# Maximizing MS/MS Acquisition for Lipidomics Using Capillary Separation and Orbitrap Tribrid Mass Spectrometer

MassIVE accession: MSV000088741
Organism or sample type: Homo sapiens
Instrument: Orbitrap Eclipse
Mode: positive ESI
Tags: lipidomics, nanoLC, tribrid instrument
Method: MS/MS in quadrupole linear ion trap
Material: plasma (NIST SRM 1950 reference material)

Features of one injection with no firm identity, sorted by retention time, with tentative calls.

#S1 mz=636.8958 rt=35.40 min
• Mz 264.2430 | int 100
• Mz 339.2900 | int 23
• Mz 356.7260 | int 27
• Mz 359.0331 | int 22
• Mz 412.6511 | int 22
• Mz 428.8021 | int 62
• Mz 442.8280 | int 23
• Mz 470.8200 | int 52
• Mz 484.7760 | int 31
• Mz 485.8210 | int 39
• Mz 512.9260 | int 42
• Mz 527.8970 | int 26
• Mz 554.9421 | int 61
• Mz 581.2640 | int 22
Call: Reads as inorganic or metal-containing ion. Confidence 0.65.

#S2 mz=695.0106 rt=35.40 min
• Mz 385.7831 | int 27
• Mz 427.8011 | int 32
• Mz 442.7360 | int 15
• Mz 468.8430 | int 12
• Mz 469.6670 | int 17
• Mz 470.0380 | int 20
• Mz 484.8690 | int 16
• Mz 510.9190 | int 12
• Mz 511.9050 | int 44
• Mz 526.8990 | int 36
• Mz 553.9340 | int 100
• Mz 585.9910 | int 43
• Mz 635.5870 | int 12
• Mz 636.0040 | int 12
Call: Reads as inorganic or metal-containing ion. Confidence 0.65.

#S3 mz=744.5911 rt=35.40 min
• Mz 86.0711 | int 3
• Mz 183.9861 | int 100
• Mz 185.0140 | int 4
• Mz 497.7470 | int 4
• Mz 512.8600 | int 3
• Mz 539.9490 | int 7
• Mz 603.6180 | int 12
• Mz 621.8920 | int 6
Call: Best ion formula, uncertain: C42H83NO7P+. This scan alone may not settle the call.

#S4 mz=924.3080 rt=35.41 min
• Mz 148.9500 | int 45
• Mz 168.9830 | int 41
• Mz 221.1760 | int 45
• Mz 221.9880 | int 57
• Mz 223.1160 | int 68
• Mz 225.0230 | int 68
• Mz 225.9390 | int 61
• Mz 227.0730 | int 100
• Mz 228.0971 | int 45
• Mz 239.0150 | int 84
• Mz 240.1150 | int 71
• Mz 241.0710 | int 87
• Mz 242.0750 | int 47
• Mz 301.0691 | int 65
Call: Reads as siloxane background ion. This scan alone may not settle the call. Confidence 0.93.

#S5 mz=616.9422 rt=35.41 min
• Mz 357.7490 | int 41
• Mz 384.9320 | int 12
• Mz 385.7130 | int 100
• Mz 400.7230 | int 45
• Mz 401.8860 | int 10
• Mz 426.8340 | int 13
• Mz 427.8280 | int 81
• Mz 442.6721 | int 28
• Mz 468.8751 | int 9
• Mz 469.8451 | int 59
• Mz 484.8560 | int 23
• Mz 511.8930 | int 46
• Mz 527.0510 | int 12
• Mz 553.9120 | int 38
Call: Reads as inorganic or metal-containing ion. Confidence 0.65.

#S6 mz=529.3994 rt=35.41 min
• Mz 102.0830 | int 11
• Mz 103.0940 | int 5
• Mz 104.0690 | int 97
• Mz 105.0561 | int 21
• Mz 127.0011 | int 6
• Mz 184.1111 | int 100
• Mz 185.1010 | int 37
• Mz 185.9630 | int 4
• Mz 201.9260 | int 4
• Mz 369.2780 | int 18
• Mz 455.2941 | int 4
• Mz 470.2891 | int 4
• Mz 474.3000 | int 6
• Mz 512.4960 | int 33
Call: Best ion formula, uncertain: C32H53N2O4+. Much of the strong signal is not assigned to this ion.

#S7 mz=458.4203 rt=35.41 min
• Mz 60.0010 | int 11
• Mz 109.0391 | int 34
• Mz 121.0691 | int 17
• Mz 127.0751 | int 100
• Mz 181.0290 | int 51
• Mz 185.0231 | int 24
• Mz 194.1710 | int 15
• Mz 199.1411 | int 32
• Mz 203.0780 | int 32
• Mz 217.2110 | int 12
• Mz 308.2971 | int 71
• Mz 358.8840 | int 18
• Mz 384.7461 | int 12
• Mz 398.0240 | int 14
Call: Best ion formula, uncertain: C27H56NO4+. Much of the strong signal is not assigned to this ion.

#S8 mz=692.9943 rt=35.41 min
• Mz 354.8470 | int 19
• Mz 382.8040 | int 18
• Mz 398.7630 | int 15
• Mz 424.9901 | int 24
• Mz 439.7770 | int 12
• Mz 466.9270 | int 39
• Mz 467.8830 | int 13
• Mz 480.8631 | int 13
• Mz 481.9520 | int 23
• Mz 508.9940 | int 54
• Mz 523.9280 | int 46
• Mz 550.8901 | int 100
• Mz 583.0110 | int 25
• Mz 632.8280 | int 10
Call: Reads as inorganic or metal-containing ion. Confidence 0.65.

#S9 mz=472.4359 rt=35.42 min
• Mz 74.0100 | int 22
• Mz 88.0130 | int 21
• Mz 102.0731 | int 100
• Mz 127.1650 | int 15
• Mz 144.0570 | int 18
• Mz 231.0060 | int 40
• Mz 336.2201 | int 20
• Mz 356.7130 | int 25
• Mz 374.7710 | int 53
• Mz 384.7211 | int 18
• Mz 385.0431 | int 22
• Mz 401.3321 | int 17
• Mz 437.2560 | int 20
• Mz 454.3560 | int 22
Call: Best ion formula, uncertain: C28H58NO4+. Much of the strong signal is not assigned to this ion.

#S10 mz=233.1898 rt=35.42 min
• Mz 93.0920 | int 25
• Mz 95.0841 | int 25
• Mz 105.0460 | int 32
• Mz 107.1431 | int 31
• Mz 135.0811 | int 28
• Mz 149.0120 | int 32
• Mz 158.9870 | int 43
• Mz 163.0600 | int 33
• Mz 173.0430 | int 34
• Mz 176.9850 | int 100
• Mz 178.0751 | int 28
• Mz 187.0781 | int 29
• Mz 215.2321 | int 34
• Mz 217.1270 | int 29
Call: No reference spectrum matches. No formula scored well.

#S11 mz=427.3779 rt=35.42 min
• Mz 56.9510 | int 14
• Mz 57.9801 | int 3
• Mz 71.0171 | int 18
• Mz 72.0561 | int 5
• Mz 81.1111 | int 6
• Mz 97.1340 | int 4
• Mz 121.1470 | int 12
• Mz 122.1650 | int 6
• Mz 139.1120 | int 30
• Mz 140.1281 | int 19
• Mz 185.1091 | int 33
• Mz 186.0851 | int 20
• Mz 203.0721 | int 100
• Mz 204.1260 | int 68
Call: Ion formula C26H51O4+; adduct and structure open. This scan alone may not settle the call. Much of the strong signal is not assigned to this ion.

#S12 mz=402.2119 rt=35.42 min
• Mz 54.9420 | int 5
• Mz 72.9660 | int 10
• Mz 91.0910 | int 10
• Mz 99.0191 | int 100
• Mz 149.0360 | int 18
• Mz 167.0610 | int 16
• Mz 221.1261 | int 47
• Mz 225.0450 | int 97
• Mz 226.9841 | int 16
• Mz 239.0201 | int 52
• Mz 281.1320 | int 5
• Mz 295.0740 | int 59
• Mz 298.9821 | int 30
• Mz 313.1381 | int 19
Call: Reads as siloxane background ion. This scan alone may not settle the call. Confidence 0.93.

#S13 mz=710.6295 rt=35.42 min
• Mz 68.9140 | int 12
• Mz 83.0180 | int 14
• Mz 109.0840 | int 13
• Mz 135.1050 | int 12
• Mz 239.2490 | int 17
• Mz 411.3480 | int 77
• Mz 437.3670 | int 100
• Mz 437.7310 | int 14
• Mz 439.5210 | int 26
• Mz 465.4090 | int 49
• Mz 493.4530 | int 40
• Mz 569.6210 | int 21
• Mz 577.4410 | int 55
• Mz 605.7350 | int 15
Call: Best ion formula, uncertain: C43H84NO6+.

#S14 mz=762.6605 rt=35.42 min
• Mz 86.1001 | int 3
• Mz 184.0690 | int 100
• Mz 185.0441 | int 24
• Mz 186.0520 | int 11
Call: Best ion formula, uncertain: C47H88NO6+. Much of the strong signal is not assigned to this ion.

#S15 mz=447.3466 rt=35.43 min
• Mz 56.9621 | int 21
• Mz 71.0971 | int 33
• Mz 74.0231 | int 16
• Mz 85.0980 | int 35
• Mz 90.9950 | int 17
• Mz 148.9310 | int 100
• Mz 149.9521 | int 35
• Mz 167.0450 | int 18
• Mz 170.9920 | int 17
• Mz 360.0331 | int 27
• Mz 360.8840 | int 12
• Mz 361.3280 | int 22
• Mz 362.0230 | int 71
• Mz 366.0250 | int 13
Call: Best ion formula, uncertain: C28H47O4+. Much of the strong signal is not assigned to this ion.

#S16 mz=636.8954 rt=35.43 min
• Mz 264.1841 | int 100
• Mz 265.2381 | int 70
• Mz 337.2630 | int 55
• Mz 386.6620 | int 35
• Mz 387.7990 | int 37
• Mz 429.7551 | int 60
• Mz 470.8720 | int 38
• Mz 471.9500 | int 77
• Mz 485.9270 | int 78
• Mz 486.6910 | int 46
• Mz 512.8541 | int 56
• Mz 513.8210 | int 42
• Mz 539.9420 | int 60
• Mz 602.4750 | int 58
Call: Reads as inorganic or metal-containing ion. Confidence 0.65.

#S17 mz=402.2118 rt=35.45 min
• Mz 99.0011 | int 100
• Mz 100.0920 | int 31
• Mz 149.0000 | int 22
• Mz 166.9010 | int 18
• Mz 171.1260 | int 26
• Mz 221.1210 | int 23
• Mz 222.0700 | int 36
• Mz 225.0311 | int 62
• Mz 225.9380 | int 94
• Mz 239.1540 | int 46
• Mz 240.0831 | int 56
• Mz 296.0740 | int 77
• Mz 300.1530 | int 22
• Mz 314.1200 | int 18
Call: Reads as siloxane background ion. This scan alone may not settle the call. Confidence 0.93.

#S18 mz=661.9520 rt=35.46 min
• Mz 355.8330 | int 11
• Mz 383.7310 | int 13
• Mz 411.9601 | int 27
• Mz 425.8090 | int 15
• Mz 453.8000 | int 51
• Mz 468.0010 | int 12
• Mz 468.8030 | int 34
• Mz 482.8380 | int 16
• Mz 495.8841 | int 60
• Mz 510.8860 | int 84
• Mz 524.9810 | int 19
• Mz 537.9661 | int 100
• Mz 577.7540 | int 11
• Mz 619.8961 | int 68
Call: Reads as inorganic or metal-containing ion. Confidence 0.65.

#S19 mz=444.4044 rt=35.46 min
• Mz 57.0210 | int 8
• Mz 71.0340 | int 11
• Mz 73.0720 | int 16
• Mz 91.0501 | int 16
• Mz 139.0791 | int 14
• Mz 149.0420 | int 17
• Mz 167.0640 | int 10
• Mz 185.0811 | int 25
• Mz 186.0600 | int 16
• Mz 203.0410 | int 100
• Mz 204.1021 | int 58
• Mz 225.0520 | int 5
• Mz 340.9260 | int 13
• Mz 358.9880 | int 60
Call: Best ion formula, uncertain: C26H54NO4+. Much of the strong signal is not assigned to this ion.

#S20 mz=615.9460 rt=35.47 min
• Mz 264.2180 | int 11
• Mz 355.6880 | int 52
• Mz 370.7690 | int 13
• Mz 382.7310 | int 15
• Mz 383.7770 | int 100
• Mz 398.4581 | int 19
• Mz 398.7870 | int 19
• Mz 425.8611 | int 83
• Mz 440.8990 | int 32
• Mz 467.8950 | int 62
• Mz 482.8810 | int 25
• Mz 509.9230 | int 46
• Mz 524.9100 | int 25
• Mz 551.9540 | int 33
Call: Reads as inorganic or metal-containing ion. Confidence 0.65.

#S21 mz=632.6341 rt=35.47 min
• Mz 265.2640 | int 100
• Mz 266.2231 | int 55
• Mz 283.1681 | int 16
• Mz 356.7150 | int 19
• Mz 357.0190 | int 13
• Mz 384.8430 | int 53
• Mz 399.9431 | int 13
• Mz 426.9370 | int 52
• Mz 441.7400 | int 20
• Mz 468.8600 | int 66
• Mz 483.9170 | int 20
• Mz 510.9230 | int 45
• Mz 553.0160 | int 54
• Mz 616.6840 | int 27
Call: Ion formula C42H82NO2+; adduct and structure open. This scan alone may not settle the call. Much of the strong signal is not assigned to this ion.

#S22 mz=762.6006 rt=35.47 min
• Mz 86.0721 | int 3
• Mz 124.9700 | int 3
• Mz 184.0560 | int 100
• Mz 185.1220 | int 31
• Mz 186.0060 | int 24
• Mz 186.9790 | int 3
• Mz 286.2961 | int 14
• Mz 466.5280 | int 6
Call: Best ion formula, uncertain: C42H85NO8P+.

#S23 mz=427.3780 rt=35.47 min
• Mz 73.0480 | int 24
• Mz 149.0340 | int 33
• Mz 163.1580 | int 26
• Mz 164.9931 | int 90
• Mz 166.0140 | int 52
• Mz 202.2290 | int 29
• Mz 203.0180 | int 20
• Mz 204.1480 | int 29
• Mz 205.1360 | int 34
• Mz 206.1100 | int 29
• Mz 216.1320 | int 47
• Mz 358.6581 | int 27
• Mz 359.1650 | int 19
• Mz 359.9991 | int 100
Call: Best ion formula, uncertain: C26H51O4+. This scan alone may not settle the call. Much of the strong signal is not assigned to this ion.

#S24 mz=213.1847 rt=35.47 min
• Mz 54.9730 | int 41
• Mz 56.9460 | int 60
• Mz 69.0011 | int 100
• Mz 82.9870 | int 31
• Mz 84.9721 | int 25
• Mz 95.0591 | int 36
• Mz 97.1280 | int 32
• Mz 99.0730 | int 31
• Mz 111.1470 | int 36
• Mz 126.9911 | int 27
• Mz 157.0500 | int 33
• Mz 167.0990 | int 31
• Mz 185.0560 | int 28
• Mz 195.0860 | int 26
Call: Best ion formula, uncertain: C13H25O2+. Much of the strong signal is not assigned to this ion.

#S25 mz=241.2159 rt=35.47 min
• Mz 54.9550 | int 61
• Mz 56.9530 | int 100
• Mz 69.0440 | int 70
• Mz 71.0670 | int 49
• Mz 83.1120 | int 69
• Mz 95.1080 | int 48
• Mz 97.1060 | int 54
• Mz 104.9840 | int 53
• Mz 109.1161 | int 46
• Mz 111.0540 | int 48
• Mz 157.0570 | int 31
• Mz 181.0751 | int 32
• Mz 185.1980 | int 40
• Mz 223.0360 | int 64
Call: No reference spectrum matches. No formula scored well.

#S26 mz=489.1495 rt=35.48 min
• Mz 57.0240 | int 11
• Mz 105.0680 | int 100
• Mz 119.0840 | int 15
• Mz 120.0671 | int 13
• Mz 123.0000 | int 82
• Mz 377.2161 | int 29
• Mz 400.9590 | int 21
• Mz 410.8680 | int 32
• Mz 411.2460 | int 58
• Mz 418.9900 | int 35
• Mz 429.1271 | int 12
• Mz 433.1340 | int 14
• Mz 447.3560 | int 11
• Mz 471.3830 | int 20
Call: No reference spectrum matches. No formula scored well. Mass differences fit C2H4O2 to 429.1271.

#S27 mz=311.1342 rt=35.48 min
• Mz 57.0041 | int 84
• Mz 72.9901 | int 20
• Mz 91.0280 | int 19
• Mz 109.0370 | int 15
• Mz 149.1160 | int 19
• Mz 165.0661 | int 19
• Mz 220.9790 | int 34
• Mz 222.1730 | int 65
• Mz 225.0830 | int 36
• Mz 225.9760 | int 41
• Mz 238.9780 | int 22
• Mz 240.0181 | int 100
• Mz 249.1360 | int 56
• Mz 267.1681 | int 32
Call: Reads as siloxane background ion. This scan alone may not settle the call. Confidence 0.93.

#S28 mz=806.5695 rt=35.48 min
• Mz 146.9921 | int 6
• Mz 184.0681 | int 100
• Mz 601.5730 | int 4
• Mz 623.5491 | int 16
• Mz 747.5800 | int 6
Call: Ion formula C46H81NO8P+; adduct and structure open. Much of the strong signal is not assigned to this ion.

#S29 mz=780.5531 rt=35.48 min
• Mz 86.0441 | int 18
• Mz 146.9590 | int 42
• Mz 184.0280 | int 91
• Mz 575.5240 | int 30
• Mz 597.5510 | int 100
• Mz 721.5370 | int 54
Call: A weak lead: PC 36:5, C44H78NO8P, [M+H]+. Confidence 0.65.
